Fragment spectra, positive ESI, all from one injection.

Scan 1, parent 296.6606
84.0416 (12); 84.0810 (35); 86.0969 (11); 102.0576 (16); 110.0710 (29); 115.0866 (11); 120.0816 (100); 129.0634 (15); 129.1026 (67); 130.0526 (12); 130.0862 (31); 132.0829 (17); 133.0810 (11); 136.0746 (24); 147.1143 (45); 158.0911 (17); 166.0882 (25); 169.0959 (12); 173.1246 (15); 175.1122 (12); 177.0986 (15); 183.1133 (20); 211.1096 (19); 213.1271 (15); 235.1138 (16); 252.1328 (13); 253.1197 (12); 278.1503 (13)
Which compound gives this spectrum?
Fragments with one fitting formula: 86.0969 C5H12N+, 84.0810 C5H10N+. Elutes at 151 s.

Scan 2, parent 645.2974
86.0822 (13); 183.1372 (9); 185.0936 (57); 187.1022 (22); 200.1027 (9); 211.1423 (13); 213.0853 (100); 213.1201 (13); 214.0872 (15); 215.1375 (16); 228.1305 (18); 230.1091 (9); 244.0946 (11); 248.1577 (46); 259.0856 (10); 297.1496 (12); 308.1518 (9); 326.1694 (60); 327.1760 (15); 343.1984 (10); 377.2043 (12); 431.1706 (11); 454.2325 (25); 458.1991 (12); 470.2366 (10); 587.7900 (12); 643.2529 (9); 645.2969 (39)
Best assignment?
Not annotated. Elutes at 163 s.

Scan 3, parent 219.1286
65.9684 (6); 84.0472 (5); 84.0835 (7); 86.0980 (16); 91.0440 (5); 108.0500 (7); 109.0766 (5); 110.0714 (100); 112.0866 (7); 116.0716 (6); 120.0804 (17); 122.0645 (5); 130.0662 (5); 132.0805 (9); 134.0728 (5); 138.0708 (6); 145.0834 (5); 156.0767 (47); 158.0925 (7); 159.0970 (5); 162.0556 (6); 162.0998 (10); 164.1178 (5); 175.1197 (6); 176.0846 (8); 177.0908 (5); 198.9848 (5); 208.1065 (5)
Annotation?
No confident match or formula. Elutes at 144 s.

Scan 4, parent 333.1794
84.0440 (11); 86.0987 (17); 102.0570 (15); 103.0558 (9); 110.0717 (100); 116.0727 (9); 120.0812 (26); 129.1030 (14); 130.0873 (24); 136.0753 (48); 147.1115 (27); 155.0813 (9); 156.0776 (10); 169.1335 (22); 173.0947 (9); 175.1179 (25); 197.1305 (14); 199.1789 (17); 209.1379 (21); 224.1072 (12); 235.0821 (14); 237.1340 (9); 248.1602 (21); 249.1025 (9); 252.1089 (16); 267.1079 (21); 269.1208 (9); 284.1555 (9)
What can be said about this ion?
Fragments with one fitting formula: 147.1115 C6H15N2O2+, 129.1030 C6H13N2O+, 84.0440 C4H6NO+. Elutes at 158 s.

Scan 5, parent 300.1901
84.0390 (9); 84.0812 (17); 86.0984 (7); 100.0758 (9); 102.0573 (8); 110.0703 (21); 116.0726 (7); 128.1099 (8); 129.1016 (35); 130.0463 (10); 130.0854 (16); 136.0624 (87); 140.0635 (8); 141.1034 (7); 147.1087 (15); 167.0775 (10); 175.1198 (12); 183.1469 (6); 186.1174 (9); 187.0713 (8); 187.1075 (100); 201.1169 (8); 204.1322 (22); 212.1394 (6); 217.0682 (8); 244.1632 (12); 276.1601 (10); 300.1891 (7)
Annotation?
Fragments with one fitting formula: 84.0812 C5H10N+. Ranked ion formulas (unconfirmed): C14H26N3O4+ (67% of fragment height). Elutes at 141 s.

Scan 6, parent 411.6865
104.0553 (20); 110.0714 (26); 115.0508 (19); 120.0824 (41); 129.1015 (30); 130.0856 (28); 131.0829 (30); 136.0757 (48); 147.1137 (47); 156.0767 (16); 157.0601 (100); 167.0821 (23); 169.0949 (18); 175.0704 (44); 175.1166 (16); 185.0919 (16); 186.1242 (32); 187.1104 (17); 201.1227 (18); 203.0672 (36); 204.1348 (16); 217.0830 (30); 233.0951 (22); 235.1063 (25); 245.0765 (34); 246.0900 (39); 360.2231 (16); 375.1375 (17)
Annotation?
Fragments with one fitting formula: 157.0601 C6H9N2O3+. Elutes at 156 s.

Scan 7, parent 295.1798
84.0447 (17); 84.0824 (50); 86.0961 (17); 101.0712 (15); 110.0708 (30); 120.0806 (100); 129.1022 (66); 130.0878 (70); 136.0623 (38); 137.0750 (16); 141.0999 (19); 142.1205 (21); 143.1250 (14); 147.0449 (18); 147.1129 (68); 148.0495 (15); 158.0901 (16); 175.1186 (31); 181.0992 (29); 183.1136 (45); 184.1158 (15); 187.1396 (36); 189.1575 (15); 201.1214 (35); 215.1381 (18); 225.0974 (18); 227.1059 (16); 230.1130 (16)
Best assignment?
Fragments with one fitting formula: 101.0712 C4H9N2O+, 86.0961 C5H12N+, 84.0447 C4H6NO+. Elutes at 158 s.

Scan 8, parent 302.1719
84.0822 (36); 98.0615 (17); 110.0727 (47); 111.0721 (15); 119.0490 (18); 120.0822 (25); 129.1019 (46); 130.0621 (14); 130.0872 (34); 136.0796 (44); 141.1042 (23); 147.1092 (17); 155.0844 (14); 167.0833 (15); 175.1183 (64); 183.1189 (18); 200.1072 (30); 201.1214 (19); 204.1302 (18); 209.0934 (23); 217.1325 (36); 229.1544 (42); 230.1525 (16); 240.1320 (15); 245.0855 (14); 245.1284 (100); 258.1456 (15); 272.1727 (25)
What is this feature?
Fragments with one fitting formula: 130.0872 C6H12NO2+. Elutes at 151 s.

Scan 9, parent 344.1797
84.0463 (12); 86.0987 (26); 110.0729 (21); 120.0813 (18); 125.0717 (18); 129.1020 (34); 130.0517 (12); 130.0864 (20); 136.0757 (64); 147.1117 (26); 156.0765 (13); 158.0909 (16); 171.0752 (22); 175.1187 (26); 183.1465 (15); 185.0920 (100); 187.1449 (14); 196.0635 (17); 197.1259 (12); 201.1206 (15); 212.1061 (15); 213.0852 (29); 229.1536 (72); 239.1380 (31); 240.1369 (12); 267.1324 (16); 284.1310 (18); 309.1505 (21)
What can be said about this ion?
Fragments with one fitting formula: 147.1117 C6H15N2O2+, 125.0717 C6H9N2O+. Elutes at 156 s.

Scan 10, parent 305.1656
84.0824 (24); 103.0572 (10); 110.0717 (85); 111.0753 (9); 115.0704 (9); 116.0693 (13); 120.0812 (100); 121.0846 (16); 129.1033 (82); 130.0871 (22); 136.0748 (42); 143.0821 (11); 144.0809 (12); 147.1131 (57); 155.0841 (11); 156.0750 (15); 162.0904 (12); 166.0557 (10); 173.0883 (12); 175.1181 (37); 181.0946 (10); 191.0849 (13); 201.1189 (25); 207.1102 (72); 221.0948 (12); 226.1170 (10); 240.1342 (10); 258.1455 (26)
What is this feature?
Fragments with one fitting formula: 144.0809 C10H10N+, 130.0871 C6H12NO2+. Elutes at 162 s.

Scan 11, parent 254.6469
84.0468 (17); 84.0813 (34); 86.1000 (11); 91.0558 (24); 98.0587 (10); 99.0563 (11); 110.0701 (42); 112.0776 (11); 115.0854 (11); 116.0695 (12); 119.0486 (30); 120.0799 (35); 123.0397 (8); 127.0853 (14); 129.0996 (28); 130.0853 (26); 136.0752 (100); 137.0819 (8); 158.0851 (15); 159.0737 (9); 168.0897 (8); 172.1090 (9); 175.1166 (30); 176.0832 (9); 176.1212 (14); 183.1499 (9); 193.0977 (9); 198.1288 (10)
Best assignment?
No confident match or formula. Elutes at 152 s.

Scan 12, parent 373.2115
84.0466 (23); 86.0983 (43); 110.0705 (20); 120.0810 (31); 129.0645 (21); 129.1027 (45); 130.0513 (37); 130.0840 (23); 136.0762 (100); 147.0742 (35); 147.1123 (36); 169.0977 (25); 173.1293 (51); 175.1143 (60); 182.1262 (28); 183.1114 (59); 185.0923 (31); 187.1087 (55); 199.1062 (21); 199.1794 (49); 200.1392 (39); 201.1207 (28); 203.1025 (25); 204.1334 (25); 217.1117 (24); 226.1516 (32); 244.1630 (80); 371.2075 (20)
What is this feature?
The ion at 187.1087 would be the monomer if this is a proton-bound dimer. Fragments with one fitting formula: 136.0762 C8H10NO+, 129.1027 C6H13N2O+. Elutes at 158 s.

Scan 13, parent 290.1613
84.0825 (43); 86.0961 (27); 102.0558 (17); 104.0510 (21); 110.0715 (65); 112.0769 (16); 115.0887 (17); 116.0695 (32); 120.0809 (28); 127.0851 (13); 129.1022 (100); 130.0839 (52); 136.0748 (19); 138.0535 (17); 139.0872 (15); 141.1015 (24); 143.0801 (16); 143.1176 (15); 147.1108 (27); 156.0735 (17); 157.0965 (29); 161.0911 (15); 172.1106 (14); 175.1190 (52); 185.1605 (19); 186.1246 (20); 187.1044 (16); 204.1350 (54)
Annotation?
Fragments with one fitting formula: 139.0872 C7H11N2O+, 116.0695 C5H10NO2+, 102.0558 C4H8NO2+, 86.0961 C5H12N+. Ranked ion formulas (unconfirmed): C14H20N5O2+ (79% of fragment height). Elutes at 152 s.

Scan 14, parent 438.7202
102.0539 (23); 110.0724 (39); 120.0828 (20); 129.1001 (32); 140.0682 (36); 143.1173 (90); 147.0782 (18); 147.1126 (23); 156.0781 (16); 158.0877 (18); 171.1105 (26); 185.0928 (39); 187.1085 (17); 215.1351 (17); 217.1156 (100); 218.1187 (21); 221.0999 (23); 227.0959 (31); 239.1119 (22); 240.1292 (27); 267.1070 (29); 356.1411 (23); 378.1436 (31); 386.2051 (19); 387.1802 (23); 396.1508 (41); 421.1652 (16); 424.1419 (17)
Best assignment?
Fragments with one fitting formula: 102.0539 C4H8NO2+. Elutes at 147 s.

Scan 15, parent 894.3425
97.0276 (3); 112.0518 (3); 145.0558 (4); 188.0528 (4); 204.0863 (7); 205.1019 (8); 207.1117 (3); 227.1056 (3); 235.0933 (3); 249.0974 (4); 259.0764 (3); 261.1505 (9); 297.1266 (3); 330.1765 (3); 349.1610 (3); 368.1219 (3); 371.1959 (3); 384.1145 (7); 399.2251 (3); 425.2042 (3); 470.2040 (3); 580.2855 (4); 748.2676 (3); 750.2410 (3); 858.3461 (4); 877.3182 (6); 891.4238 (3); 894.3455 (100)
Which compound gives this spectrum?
Ion C35H60NO25+, likely [M+H]+ of C35H59NO25; structure open. This scan alone may not settle the call. Estimated probability 0.70. Elutes at 142 s.
Peaks: 894.3455 = precursor; 877.3182 = C35H57O25+ (loss of NH3); 750.2410 = C28H46O23+•; 470.2040 = C22H32NO10+; 425.2042 = C21H31NO8+•; 399.2251 = C20H33NO7+•; 384.1145 = C13H22NO12+; 371.1959 = C18H29NO7+•; 368.1219 = C21H20O6+•; 349.1610 = C19H25O6+; 330.1765 = C12H28NO9+; 297.1266 = C22H17O+; 261.1505 = C19H19N+•; 259.0764 = C18H11O2+; 249.0974 = C10H17O7+; 227.1056 = C15H15O2+; 205.1019 = C16H13+; 204.0863 = C8H14NO5+; 97.0276 = C5H5O2+
Possible structures for C35H59NO25 [M+H]+ (probability): 25% C=CCOC1OC(CO)C(OC2OC(CO)C(O)C(OC3OC(CO)C(O)C(OC4OC(CO)C(O)C(O)C4OC4OC(C)C(O)C(O)C4O)C3NC(C)=O)C2O)C(O)C1O; 75% something else

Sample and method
Source: Mus musculus
Instrument: maXis
This injection: extract: methanol-water (7:3); background: antibiotic treated (ampicillin, vancomycin, neomycin, metronidazole); health: healthy; material: ileum; method: C18 reverse phase, ESI positive, maXis Impact HD; treatment: gavage of Glycocholic acid
Title: Antibiotic Mice All Tissue
Accession: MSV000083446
